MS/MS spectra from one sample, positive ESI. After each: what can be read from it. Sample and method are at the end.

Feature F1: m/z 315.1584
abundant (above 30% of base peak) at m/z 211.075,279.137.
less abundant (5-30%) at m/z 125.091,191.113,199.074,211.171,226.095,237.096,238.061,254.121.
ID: Likely formula C19H22O4 ([M+H]+, ion C19H23O4+). Confidence 0.79. Observed at 216 s.
Fragment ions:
199.074 = C13H11O2+
211.075 = C14H11O2+
279.137 = C19H19O2+ (loss of 2 H2O)

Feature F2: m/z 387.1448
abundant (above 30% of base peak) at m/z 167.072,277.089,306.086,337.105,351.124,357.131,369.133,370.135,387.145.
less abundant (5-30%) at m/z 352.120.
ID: Best ion formula, uncertain: C21H23O7+. This scan alone may not settle the call. Observed at 231 s.

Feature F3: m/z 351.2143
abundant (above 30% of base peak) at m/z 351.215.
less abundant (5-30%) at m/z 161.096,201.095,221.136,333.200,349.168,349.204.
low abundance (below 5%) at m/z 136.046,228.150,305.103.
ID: Best ion formula, uncertain: C20H31O5+. This scan alone may not settle the call. Observed at 232 s.

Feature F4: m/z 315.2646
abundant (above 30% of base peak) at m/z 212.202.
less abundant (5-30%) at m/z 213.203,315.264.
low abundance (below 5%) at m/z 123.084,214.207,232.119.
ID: Tentatively 2-[3-(decanoylamino)propyl-dimethylazaniumyl]acetate, CCCCCCCCCC(=O)NCCC[N+](C)(C)CC(=O)[O-] (C17H34N2O3, [M+H]+). Confidence 0.53. Observed at 248 s.
Fragment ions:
212.202 = C13H26NO+
315.264 = C17H35N2O3+ (precursor)
Chance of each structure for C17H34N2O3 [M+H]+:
2-[3-(decanoylamino)propyl-dimethylazaniumyl]acetate, CCCCCCCCCC(=O)NCCC[N+](C)(C)CC(=O)[O-] 53%
other 47%

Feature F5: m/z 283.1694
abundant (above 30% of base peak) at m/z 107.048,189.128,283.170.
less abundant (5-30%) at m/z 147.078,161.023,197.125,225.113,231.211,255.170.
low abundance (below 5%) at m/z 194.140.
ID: Ion formula C19H23O2+; adduct and structure open. This scan alone may not settle the call. Confidence 0.96. Observed at 268 s.
Fragment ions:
107.048 = C7H7O+
189.128 = C13H17O+ (loss of C6H6O)
283.170 = C19H23O2+ (precursor)

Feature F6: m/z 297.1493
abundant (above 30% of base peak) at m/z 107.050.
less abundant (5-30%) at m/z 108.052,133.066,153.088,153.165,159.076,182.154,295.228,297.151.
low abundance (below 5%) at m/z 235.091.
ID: Likely formula C19H20O3 ([M+H]+, ion C19H21O3+). This scan alone may not settle the call. Confidence 0.84. Observed at 269 s.
Fragment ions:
107.050 = C7H7O+
297.151 = C19H21O3+ (precursor)
Chance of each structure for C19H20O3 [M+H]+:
Platyphyllenone, O=C(C=CCCc1ccc(O)cc1)CCc1ccc(O)cc1 29%
other 71%

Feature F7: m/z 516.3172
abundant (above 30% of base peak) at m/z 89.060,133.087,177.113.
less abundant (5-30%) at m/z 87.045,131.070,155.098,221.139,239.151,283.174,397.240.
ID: Best ion formula, uncertain: C26H46NO9+. This scan alone may not settle the call. Confidence 0.74. Observed at 217 s.
Fragment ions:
87.045 = C4H7O2+
89.060 = C4H9O2+
131.070 = C6H11O3+
133.087 = C6H13O3+
177.113 = C8H17O4+
221.139 = C10H21O5+
283.174 = C12H27O7+
397.240 = C25H33O4+

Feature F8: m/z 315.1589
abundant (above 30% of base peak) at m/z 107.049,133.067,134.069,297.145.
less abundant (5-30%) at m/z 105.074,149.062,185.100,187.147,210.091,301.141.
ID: Ion formula C19H23O4+; adduct and structure open. This scan alone may not settle the call. Some main peaks are unassigned, so the spectrum may be mixed. Observed at 229 s.

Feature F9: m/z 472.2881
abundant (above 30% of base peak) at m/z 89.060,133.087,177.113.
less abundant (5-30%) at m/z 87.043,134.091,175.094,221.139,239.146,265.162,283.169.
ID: Fragments with one fitting formula: 89.060 C4H9O2+, 87.043 C4H7O2+. Possible markers: 89.060 (polyethylene glycol unit). Observed at 213 s.

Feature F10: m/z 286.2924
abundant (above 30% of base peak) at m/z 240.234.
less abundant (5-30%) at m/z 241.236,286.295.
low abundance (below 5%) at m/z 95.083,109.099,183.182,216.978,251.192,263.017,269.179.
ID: Best ion formula, uncertain: C17H37N2O+. What was isolated is the M+1 isotope of that ion. Confidence 0.58. Observed at 284 s.

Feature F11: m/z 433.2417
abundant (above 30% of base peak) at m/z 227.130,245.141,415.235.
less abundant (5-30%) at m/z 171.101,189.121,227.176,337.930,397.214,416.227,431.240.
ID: Best ion formula, uncertain: C21H37O9+. Observed at 267 s.

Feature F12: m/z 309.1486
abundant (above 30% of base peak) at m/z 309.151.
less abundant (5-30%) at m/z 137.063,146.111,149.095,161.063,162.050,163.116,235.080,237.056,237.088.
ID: Best ion formula, uncertain: C20H21O3+. Observed at 292 s.

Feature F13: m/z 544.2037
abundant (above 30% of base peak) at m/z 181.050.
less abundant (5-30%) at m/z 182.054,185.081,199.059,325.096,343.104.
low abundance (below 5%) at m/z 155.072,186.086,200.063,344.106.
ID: Tentatively COc1cc(C(=O)OCC2OC(Oc3cc(OC)c(OC)c(OC)c3)C(O)C(O)C2O)cc(OC)c1O or a related isomer (C24H30O13, [M+NH4]+). Likely class: Tannins. Confidence 0.53. Observed at 206 s.
Fragment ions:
181.050 = C9H9O4+
185.081 = C9H13O4+
199.059 = C9H11O5+
343.104 = C15H19O9+
Chance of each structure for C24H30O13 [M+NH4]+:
COc1cc(C(=O)OCC2OC(Oc3cc(OC)c(OC)c(OC)c3)C(O)C(O)C2O)cc(OC)c1O 38%
other 62%

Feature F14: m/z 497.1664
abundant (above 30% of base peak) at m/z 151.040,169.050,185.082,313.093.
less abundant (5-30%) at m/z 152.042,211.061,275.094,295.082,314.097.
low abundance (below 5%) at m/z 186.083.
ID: Tentatively COc1cc(C(=O)OCC2OC(Oc3cc(OC)c(OC)c(OC)c3)C(O)C(O)C2O)ccc1O or a related isomer (C23H28O12, [M+H]+). Likely class: Tannins. Confidence 0.50. Observed at 208 s.
Fragment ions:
151.040 = C8H7O3+
169.050 = C8H9O4+
185.082 = C9H13O4+
211.061 = C10H11O5+
295.082 = C14H15O7+
313.093 = C14H17O8+
Chance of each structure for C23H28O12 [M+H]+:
COc1cc(C(=O)OCC2OC(Oc3cc(OC)c(OC)c(OC)c3)C(O)C(O)C2O)ccc1O 50%
other 50%

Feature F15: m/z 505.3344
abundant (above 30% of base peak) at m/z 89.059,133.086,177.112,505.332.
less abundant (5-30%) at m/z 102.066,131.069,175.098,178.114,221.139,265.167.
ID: Best ion formula, uncertain: C24H50NaO9+. This ion alone may not settle the call. Confidence 0.64. Observed at 267 s.
Fragment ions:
89.059 = C4H9O2+
133.086 = C6H13O3+
177.112 = C8H17O4+
221.139 = C10H21O5+
505.332 = C24H50NaO9+ (precursor)

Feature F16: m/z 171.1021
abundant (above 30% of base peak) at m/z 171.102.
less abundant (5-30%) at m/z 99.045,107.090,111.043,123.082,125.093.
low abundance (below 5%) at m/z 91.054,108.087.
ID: Best ion formula, uncertain: C9H15O3+. Observed at 250 s.

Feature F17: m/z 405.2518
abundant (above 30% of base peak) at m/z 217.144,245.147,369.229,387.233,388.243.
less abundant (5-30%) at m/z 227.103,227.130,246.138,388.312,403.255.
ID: Best ion formula, uncertain: C26H33N2O2+. This scan alone may not settle the call. Some main peaks are unassigned, so the spectrum may be mixed. Observed at 256 s.

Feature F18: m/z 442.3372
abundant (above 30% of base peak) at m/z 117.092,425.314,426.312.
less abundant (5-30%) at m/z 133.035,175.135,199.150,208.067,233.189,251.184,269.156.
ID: Best ion formula, uncertain: C21H48NO8+. Confidence 0.58. Observed at 249 s.
Fragment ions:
117.092 = C6H13O2+
175.135 = C12H17N+•
233.189 = C16H25O+
251.184 = C12H27O5+
425.314 = C21H45O8+ (loss of NH3)

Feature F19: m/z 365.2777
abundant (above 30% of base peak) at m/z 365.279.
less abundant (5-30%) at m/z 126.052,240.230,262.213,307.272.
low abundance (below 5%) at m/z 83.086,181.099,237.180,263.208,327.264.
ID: Likely Lauramidopropyl betaine, CCCCCCCCCCCC(=O)NCCC[N+](C)(C)CC(=O)[O-] or a close isomer (C19H38N2O3, [M+Na]+). Likely class: Carboxylic acids and derivatives. Confidence 0.89. Observed at 283 s.
Fragment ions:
83.086 = C6H11+
126.052 = C4H9NNaO2+
237.180 = C13H26NaO2+
262.213 = C15H29NNaO+
263.208 = C14H28N2NaO+
365.279 = C19H38N2NaO3+ (precursor)
Chance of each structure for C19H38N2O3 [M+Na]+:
Lauramidopropyl betaine, CCCCCCCCCCCC(=O)NCCC[N+](C)(C)CC(=O)[O-] 89%
other 11%

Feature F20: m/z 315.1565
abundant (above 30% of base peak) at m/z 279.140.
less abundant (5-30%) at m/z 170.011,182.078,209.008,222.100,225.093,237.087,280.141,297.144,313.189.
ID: Ion formula C19H23O4+; adduct and structure open. This scan alone may not settle the call. Some main peaks are unassigned, so the spectrum may be mixed. Observed at 214 s.

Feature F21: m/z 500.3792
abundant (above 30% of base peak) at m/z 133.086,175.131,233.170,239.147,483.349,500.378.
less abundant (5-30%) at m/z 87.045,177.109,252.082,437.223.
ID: Ion formula C24H54NO9+; adduct and structure open. This scan alone may not settle the call. Observed at 268 s.

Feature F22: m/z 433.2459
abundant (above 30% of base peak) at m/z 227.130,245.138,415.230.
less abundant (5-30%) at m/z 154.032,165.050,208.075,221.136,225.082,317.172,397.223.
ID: Best ion formula, uncertain: C21H37O9+. This scan alone may not settle the call. Observed at 264 s.

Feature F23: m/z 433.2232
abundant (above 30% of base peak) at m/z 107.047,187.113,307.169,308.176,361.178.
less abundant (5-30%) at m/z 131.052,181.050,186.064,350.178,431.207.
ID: Best ion formula, uncertain: C24H33O7+. This scan alone may not settle the call. Observed at 225 s.

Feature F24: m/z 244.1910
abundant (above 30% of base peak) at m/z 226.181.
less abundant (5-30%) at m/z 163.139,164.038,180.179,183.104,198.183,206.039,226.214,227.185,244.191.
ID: Ion formula C13H26NO3+; adduct and structure open. This scan alone may not settle the call. Confidence 0.96. Observed at 252 s.
Fragment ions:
226.181 = C13H24NO2+ (loss of H2O)
244.191 = C13H26NO3+ (precursor)

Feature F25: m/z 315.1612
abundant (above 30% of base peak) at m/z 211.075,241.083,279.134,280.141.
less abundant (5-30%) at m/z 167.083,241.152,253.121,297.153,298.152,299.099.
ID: Ion formula C19H23O4+; adduct and structure open. This scan alone may not settle the call. Some main peaks are unassigned, so the spectrum may be mixed. Observed at 215 s.

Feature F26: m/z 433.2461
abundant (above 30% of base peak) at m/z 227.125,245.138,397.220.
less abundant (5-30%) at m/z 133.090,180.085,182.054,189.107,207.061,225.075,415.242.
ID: Best ion formula, uncertain: C21H37O9+. This scan alone may not settle the call. Observed at 265 s.

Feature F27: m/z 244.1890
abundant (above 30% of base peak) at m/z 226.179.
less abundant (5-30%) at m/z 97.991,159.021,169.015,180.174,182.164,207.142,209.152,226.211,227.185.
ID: Ion formula C13H26NO3+; adduct and structure open. This scan alone may not settle the call. Confidence 0.93. Observed at 253 s.
Fragment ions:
180.174 = C12H22N+ (loss of CH2O2 + H2O)
226.179 = C13H24NO2+ (loss of H2O)

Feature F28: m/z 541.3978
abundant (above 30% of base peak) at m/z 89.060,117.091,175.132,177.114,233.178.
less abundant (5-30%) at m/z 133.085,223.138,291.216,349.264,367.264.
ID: Best ion formula, uncertain: C27H57O10+. This scan alone may not settle the call. Some main peaks are unassigned, so the spectrum may be mixed. Observed at 287 s.

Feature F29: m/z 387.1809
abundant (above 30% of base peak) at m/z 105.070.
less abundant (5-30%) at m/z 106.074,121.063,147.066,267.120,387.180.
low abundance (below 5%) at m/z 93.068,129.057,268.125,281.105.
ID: Likely formula C22H26O6 ([M+H]+, ion C22H27O6+). This scan alone may not settle the call. Confidence 0.77. Observed at 289 s.
Fragment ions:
105.070 = C8H9+
147.066 = C6H11O4+
387.180 = C22H27O6+ (precursor)
Chance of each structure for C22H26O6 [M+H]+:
Cc1ccc(C2OC3COC(c4ccc(C)cc4)OC3C(C(O)CO)O2)cc1 42%
Cc1ccccc1C1OC2COC(c3ccccc3C)OC2C(C(O)CO)O1 6%
Cc1ccc(C2OCC(C3OC(c4ccc(C)cc4)OC3C(O)CO)O2)cc1 3%
Cc1ccc(C2OCC(C(O)C(O)C3COC(c4ccc(C)cc4)O3)O2)cc1 3%
other 46%

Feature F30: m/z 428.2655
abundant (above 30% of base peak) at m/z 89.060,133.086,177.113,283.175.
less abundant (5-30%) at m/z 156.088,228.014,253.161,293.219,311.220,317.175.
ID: Best ion formula, uncertain: C22H38NO7+. This scan alone may not settle the call. Confidence 0.77. Observed at 208 s.
Fragment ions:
89.060 = C4H9O2+
133.086 = C6H13O3+
177.113 = C8H17O4+
283.175 = C12H27O7+
311.220 = C18H31O4+
317.175 = C19H25O4+

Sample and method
Organism or sample type: Homo sapiens
Instrument: maXis
Preparation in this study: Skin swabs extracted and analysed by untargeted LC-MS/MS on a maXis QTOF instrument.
Clinical group: healthy
Material: skin swab
Project: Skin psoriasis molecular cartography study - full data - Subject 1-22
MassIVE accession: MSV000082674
